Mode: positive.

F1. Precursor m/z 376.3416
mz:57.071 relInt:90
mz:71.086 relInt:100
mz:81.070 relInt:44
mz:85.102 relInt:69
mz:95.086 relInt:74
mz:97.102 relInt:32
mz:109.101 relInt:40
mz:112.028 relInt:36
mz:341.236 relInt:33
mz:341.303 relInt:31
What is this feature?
Probably MG 18:0, C21H42O4, as [M+NH4]+. Estimated probability 0.84. Retention 15.1 min.
Peak formulas, by exact mass: 109.101 = C8H13+; 97.102 = C7H13+; 95.086 = C7H11+; 85.102 = C6H13+; 81.070 = C6H9+; 71.086 = C5H11+; 57.071 = C4H9+

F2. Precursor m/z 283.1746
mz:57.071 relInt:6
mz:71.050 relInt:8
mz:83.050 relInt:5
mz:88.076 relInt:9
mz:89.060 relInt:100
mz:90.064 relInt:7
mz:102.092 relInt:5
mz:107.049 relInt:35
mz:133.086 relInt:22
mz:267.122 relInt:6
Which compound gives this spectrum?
Likely Hexaethylene glycol, OCCOCCOCCOCCOCCOCCO (C12H26O7, [M+H]+). Class: Organooxygen compounds. Estimated probability 0.77. Retention 15.0 min.
Candidates for C12H26O7 [M+H]+, with the chance of each: Hexaethylene glycol, OCCOCCOCCOCCOCCOCCO: 77%; not listed: 23%
Peak formulas, by exact mass: 133.086 = C6H13O3+ from *CCOCCOCCO; 107.049 = C7H7O+; 89.060 = C4H9O2+ from *CCOCCO; 83.050 = C5H7O+; 71.050 = C4H7O+; 57.071 = C4H9+

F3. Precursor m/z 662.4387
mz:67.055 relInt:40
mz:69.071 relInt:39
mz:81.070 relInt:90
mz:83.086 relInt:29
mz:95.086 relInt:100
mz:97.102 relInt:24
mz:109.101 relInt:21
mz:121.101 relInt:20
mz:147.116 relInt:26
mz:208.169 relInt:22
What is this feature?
Tentative composition C34H65NO9P+. Estimated probability 0.71. Retention 15.0 min.
Peak formulas, by exact mass: 147.116 = C11H15+; 121.101 = C9H13+; 109.101 = C8H13+; 97.102 = C7H13+; 95.086 = C7H11+; 83.086 = C6H11+; 81.070 = C6H9+; 69.071 = C5H9+; 67.055 = C5H7+

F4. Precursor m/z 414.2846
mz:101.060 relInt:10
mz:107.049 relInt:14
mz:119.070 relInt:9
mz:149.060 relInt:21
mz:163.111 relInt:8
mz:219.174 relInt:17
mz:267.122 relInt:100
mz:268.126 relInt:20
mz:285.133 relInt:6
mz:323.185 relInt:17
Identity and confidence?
Composition C22H40NO6+; not identified further. Some main peaks are unassigned, so the spectrum may be mixed. Retention 14.8 min.

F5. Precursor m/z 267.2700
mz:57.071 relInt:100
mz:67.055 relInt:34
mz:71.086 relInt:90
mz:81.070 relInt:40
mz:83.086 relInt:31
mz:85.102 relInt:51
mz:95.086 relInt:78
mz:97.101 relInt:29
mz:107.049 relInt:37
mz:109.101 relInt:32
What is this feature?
Fragments with one fitting formula: 109.101 C8H13+, 97.101 C7H13+, 95.086 C7H11+, 85.102 C6H13+, 83.086 C6H11+, 81.070 C6H9+, 71.086 C5H11+, 67.055 C5H7+. No confident formula. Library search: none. Retention 15.0 min.

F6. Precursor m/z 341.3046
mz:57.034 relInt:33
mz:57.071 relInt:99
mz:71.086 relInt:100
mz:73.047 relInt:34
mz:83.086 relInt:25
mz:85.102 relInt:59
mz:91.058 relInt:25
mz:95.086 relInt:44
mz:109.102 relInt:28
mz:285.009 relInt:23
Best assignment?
Probably MG 18:0, C21H42O4, as [M+H-H2O]+. Estimated probability 0.80. Retention 15.3 min.
Peak formulas, by exact mass: 109.102 = C8H13+; 95.086 = C7H11+; 85.102 = C6H13+; 83.086 = C6H11+; 71.086 = C5H11+; 57.071 = C4H9+; 57.034 = C3H5O+

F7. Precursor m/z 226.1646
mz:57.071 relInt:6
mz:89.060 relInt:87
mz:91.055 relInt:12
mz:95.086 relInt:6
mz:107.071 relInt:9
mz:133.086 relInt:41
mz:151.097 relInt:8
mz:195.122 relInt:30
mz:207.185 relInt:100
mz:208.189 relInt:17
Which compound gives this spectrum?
C9H24NO5+; most likely C9H20O5 as [M+NH4]+. No structure assigned. Class: Organooxygen compounds. Estimated probability 0.97. Retention 15.1 min.
Candidates for C9H20O5 [M+NH4]+, with the chance of each: COCCOCCOCCOCCO: 38%; not listed: 62%
Peak formulas, by exact mass: 195.122 = C8H19O5+ loss of CH5N; 151.097 = C6H15O4+ loss of C3H9NO; 133.086 = C6H13O3+ loss of C3H11NO2; 107.071 = C4H11O3+; 95.086 = C7H11+; 91.055 = C7H7+; 89.060 = C4H9O2+; 57.071 = C4H9+

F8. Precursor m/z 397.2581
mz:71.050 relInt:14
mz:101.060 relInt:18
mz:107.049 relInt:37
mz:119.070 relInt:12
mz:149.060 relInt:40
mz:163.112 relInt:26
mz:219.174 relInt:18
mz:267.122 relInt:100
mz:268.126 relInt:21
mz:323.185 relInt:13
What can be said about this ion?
Composition C22H37O6+; not identified further. Estimated probability 0.99. Retention 14.8 min.
Peak formulas, by exact mass: 163.112 = C11H15O+; 149.060 = C9H9O2+; 119.070 = C5H11O3+; 107.049 = C7H7O+; 101.060 = C5H9O2+; 71.050 = C4H7O+

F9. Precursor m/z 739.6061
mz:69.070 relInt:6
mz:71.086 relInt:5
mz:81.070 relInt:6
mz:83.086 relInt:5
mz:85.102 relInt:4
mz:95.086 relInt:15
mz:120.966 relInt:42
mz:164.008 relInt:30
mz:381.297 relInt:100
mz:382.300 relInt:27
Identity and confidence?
Composition C42H84NaO8+; not identified further. Retention 15.3 min.

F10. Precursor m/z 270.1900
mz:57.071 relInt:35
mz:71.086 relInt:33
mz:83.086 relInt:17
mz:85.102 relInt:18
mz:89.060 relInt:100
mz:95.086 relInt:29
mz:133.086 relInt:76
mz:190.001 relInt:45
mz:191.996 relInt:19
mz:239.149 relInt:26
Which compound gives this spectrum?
Tentatively 2,5,8,11,14-Pentaoxahexadecan-16-ol, COCCOCCOCCOCCOCCO or a related isomer (C11H24O6, [M+NH4]+). Class: Organooxygen compounds. Estimated probability 0.58. Retention 15.3 min.
Candidates for C11H24O6 [M+NH4]+, with the chance of each: 2,5,8,11,14-Pentaoxahexadecan-16-ol, COCCOCCOCCOCCOCCO: 38%; not listed: 62%
Peak formulas, by exact mass: 133.086 = C6H13O3+; 95.086 = C7H11+; 89.060 = C4H9O2+; 85.102 = C6H13+; 83.086 = C6H11+; 71.086 = C5H11+; 57.071 = C4H9+

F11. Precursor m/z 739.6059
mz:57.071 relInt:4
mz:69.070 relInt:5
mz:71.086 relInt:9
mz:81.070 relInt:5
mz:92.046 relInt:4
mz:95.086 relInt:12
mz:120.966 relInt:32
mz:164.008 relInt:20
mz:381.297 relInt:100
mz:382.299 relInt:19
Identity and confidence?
Composition C42H84NaO8+; not identified further. Retention 15.2 min.

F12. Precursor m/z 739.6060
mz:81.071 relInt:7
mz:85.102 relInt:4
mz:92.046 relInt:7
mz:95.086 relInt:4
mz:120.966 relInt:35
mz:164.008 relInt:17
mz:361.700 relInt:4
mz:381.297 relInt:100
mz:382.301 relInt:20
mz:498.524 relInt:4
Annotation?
Composition C42H84NaO8+; not identified further. Retention 15.0 min.

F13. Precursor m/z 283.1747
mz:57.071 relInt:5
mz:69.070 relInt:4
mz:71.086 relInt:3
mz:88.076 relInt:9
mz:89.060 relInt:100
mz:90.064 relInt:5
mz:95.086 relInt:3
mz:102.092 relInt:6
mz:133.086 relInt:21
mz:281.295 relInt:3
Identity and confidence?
Likely Hexaethylene glycol, OCCOCCOCCOCCOCCOCCO (C12H26O7, [M+H]+). Class: Organooxygen compounds. Estimated probability 0.82. Retention 15.3 min.
Candidates for C12H26O7 [M+H]+, with the chance of each: Hexaethylene glycol, OCCOCCOCCOCCOCCOCCO: 82%; not listed: 18%
Peak formulas, by exact mass: 133.086 = C6H13O3+ from *CCOCCOCCO; 89.060 = C4H9O2+ from *CCOCCO; 57.071 = C4H9+

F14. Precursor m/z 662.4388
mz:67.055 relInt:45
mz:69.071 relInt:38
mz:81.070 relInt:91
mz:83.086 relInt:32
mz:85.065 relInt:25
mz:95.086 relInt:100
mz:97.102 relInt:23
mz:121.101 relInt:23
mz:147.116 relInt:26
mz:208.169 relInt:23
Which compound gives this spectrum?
Tentative composition C34H65NO9P+. Estimated probability 0.71. Retention 15.3 min.
Peak formulas, by exact mass: 147.116 = C11H15+; 121.101 = C9H13+; 97.102 = C7H13+; 95.086 = C7H11+; 85.065 = C5H9O+; 83.086 = C6H11+; 81.070 = C6H9+; 69.071 = C5H9+; 67.055 = C5H7+

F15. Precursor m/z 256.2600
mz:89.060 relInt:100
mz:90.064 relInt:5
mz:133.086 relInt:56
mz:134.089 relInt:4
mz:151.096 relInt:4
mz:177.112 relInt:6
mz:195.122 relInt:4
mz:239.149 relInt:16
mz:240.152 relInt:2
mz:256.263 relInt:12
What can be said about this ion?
No confident formula. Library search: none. Retention 15.3 min.

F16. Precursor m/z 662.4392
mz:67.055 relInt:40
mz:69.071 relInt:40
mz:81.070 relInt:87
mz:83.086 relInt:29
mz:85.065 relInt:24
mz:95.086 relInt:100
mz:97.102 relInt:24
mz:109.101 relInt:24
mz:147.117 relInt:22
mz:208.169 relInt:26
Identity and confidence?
Tentative composition C34H65NO9P+. Estimated probability 0.71. Retention 14.9 min.
Peak formulas, by exact mass: 147.117 = C11H15+; 109.101 = C8H13+; 97.102 = C7H13+; 95.086 = C7H11+; 85.065 = C5H9O+; 83.086 = C6H11+; 81.070 = C6H9+; 69.071 = C5H9+; 67.055 = C5H7+

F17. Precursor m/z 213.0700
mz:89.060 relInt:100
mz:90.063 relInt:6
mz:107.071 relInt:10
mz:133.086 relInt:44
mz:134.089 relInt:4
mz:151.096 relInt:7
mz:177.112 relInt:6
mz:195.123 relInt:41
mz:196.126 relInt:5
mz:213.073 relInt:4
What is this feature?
No confident formula. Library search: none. Retention 15.0 min.

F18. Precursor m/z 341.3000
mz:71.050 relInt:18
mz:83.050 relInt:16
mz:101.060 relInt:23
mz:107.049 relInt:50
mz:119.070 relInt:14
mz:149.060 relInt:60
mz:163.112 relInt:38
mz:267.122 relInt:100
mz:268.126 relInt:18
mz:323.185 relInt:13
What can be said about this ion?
Fragments with one fitting formula: 119.070 C5H11O3+, 107.049 C7H7O+, 101.060 C5H9O2+, 83.050 C5H7O+, 71.050 C4H7O+. No confident formula. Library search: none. Retention 14.9 min.

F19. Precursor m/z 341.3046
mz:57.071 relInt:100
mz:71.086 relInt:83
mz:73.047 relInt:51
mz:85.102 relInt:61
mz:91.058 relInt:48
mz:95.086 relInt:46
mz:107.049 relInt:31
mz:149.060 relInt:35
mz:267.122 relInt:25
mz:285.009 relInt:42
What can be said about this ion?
Probably MG 18:0, C21H42O4, as [M+H-H2O]+. Estimated probability 0.80. Retention 15.1 min.
Peak formulas, by exact mass: 107.049 = C7H7O+; 95.086 = C7H11+; 85.102 = C6H13+; 71.086 = C5H11+; 57.071 = C4H9+

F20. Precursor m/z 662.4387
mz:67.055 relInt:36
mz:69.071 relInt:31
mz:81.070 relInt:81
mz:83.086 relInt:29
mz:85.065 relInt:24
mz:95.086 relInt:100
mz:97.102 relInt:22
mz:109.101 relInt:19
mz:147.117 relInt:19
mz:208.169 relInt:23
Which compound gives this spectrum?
C34H65NO9P+; most likely C34H64NO9P as [M+H]+. No structure assigned. Estimated probability 0.71. Retention 15.2 min.
Peak formulas, by exact mass: 208.169 = C13H22NO+; 147.117 = C11H15+; 109.101 = C8H13+; 97.102 = C7H13+; 95.086 = C7H11+; 85.065 = C5H9O+; 83.086 = C6H11+; 81.070 = C6H9+; 69.071 = C5H9+; 67.055 = C5H7+

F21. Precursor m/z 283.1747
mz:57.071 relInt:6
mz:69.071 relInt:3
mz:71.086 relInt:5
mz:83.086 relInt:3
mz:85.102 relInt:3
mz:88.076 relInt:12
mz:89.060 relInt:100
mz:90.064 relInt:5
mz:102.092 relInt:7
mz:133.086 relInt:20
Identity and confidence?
Likely Hexaethylene glycol, OCCOCCOCCOCCOCCOCCO (C12H26O7, [M+H]+). Class: Organooxygen compounds. Estimated probability 0.81. Retention 15.4 min.
Candidates for C12H26O7 [M+H]+, with the chance of each: Hexaethylene glycol, OCCOCCOCCOCCOCCOCCO: 81%; not listed: 19%
Peak formulas, by exact mass: 133.086 = C6H13O3+ from *CCOCCOCCO; 89.060 = C4H9O2+ from *CCOCCO; 71.086 = C5H11+; 57.071 = C4H9+

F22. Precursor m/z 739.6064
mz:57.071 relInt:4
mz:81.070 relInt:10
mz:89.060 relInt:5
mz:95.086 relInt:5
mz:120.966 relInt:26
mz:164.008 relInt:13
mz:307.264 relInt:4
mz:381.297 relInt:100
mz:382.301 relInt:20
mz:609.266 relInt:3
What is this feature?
Composition C42H84NaO8+; not identified further. Retention 15.4 min.

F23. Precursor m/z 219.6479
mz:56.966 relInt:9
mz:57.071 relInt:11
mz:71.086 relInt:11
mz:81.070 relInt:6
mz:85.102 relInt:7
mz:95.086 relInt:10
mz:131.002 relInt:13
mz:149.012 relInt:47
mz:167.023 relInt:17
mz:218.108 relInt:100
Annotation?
No confident formula. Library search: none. Retention 15.2 min.

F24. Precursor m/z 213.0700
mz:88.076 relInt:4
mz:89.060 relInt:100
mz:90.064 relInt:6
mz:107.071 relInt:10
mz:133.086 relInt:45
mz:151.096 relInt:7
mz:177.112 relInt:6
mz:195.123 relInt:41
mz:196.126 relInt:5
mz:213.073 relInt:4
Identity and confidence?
No confident formula. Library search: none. Retention 15.2 min.

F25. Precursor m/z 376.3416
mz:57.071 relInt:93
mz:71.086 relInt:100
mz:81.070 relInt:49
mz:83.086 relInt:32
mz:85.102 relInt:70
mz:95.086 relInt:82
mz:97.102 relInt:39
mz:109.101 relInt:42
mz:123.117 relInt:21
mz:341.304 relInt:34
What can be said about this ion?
Probably MG 18:0, C21H42O4, as [M+NH4]+. Estimated probability 0.86. Retention 14.9 min.
Peak formulas, by exact mass: 123.117 = C9H15+; 109.101 = C8H13+; 97.102 = C7H13+; 95.086 = C7H11+; 85.102 = C6H13+; 83.086 = C6H11+; 81.070 = C6H9+; 71.086 = C5H11+; 57.071 = C4H9+

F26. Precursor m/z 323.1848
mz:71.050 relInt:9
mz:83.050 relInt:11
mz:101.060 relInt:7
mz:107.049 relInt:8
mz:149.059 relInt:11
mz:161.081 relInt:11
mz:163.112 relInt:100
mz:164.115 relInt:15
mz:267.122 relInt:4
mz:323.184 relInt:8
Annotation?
Fragments with one fitting formula: 107.049 C7H7O+, 101.060 C5H9O2+, 83.050 C5H7O+, 71.050 C4H7O+. No confident formula. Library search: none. Retention 14.9 min.

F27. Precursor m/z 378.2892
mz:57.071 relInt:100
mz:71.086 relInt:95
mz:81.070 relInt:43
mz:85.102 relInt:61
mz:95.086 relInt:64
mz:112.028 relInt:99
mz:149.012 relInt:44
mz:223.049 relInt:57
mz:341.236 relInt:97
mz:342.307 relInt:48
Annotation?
Fragments with one fitting formula: 95.086 C7H11+, 85.102 C6H13+, 81.070 C6H9+, 71.086 C5H11+. No confident formula. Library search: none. Retention 15.0 min.

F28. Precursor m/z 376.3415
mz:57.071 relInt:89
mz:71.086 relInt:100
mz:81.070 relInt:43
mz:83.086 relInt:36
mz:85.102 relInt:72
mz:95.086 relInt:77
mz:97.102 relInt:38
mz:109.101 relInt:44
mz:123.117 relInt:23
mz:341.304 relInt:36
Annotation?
A weak lead: MG 18:0, C21H42O4, [M+NH4]+. Estimated probability 0.51. Retention 15.2 min.
Peak formulas, by exact mass: 123.117 = C9H15+; 109.101 = C8H13+; 97.102 = C7H13+; 95.086 = C7H11+; 85.102 = C6H13+; 83.086 = C6H11+; 81.070 = C6H9+; 71.086 = C5H11+; 57.071 = C4H9+

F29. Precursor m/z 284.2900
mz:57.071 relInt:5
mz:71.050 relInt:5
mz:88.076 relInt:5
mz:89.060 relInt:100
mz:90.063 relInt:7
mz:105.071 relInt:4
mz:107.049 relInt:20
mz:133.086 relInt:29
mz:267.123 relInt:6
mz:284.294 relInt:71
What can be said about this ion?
No confident formula. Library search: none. Retention 15.0 min.

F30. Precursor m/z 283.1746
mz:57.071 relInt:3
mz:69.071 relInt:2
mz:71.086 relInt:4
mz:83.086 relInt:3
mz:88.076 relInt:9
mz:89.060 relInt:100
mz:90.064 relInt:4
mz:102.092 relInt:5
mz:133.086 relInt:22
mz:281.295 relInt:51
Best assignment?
Likely Hexaethylene glycol, OCCOCCOCCOCCOCCOCCO (C12H26O7, [M+H]+). Class: Organooxygen compounds. Estimated probability 0.79. Retention 15.1 min.
Candidates for C12H26O7 [M+H]+, with the chance of each: Hexaethylene glycol, OCCOCCOCCOCCOCCOCCO: 79%; not listed: 21%
Peak formulas, by exact mass: 133.086 = C6H13O3+ from *CCOCCOCCO; 89.060 = C4H9O2+ from *CCOCCO

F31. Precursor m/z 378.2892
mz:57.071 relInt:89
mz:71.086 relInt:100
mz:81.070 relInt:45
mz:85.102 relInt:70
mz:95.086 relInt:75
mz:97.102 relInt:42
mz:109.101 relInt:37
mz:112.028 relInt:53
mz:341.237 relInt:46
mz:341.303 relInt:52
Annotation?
Fragments with one fitting formula: 109.101 C8H13+, 97.102 C7H13+, 95.086 C7H11+, 85.102 C6H13+, 81.070 C6H9+, 71.086 C5H11+. No confident formula. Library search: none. Retention 15.2 min.

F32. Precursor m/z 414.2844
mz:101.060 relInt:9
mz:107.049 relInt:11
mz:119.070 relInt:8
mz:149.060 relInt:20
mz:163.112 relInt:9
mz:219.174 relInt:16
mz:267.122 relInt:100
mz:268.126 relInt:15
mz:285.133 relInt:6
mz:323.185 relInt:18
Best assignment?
Composition C22H40NO6+; not identified further. Some main peaks are unassigned, so the spectrum may be mixed. Retention 15.0 min.

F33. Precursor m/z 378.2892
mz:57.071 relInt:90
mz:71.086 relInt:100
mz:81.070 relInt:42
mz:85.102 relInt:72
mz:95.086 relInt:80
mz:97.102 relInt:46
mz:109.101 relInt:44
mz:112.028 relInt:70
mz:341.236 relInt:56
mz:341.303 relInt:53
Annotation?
Fragments with one fitting formula: 109.101 C8H13+, 97.102 C7H13+, 95.086 C7H11+, 85.102 C6H13+, 81.070 C6H9+, 71.086 C5H11+, 57.071 C4H9+. No confident formula. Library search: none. Retention 15.0 min.

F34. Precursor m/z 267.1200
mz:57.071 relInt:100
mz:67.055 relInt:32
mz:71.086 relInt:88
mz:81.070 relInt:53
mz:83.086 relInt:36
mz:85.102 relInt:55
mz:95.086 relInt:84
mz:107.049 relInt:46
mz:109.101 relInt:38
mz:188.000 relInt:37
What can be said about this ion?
Tentative composition C12H20NaO5+. This spectrum alone may not be enough to confirm it. Estimated probability 0.58. Retention 15.0 min.
Peak formulas, by exact mass: 109.101 = C8H13+; 107.049 = C7H7O+; 95.086 = C7H11+; 85.102 = C6H13+; 83.086 = C6H11+; 81.070 = C6H9+; 71.086 = C5H11+; 67.055 = C5H7+; 57.071 = C4H9+

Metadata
Sample origin: Theonella swinhoei
Instrument: Q Exactive
Preparation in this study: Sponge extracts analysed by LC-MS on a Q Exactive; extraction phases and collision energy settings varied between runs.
Title: Theonella swinhoei (white chemotype)
Repository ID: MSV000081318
